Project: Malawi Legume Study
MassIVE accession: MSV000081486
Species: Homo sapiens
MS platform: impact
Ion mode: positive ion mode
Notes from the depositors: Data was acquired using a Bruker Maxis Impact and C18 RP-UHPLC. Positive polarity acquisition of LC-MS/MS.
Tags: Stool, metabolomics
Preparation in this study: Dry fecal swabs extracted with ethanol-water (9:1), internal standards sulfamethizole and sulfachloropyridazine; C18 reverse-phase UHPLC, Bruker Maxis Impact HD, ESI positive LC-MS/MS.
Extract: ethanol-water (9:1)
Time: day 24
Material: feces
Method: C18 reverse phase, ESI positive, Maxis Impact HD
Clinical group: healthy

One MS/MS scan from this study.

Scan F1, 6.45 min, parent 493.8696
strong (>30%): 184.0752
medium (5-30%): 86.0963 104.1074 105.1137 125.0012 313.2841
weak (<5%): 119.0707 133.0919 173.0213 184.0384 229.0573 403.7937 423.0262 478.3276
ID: Small ions: 104.1074 C5H14NO+, 86.0963 C5H12N+. Commonly read as 104.1074 (choline), though other structures fit.
